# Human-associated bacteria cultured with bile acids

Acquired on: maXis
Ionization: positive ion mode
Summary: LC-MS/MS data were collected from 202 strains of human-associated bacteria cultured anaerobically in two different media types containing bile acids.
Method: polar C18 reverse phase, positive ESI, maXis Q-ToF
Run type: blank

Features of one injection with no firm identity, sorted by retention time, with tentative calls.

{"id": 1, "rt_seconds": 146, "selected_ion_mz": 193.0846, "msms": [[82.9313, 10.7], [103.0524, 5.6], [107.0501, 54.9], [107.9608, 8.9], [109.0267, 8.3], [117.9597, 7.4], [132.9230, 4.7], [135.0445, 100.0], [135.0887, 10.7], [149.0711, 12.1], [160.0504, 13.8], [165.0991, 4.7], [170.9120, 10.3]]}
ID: Composition C11H13O3+; not identified further. A better scan would help confirm this.

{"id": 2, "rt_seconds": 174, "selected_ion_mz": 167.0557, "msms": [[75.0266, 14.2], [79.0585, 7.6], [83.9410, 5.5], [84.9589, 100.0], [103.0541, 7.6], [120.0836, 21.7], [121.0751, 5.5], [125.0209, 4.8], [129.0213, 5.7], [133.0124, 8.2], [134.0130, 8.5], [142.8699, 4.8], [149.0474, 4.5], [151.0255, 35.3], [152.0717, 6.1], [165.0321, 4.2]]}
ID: Best ion formula, uncertain: C5H11O6+. A better scan would help confirm this. Much of the strong signal is not assigned to this ion.

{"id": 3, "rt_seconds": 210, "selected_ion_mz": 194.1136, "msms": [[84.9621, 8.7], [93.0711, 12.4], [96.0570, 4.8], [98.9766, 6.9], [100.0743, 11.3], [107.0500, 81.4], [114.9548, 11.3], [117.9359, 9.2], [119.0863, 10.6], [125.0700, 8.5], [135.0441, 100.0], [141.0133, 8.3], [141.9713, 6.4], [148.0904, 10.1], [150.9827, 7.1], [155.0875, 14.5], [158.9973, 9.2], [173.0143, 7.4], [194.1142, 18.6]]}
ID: Fragments with one fitting formula: 119.0863 C9H11+.

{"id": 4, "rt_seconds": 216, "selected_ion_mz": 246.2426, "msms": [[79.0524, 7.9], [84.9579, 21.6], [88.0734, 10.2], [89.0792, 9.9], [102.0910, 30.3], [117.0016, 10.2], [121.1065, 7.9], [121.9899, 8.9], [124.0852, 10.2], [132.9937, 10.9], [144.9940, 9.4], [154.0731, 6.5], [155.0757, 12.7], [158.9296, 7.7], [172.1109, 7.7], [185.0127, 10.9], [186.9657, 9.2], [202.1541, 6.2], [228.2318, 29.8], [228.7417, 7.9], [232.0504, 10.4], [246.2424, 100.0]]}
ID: Composition C14H32NO2+; not identified further.

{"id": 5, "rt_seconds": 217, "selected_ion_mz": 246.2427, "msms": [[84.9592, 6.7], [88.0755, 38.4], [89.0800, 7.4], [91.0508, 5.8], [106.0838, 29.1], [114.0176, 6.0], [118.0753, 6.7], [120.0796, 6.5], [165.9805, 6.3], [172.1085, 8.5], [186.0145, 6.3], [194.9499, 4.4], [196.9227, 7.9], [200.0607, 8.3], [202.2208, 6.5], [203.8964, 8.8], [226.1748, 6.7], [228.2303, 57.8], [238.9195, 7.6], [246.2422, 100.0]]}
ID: Composition C14H32NO2+; not identified further. A better scan would help confirm this.

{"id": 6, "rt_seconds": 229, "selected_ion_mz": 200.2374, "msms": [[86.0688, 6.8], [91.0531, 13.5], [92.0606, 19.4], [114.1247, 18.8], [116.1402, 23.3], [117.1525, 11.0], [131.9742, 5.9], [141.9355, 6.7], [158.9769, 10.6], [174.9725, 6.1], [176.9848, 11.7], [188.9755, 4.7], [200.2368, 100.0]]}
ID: Best ion formula, uncertain: C13H30N+.

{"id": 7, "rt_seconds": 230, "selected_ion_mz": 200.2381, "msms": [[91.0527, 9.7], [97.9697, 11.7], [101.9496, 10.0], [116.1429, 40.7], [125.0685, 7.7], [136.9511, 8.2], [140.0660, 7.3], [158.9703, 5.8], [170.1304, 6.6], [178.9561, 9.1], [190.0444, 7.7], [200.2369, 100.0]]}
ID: Best ion formula, uncertain: C13H30N+.

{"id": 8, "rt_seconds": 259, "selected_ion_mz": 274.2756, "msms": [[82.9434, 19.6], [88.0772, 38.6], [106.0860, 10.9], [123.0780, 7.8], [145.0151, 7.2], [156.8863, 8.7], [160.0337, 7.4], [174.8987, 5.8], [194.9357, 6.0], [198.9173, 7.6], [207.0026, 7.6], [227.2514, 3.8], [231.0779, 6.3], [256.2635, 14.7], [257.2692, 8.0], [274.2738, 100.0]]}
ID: Composition C16H36NO2+; not identified further. A better scan would help confirm this.
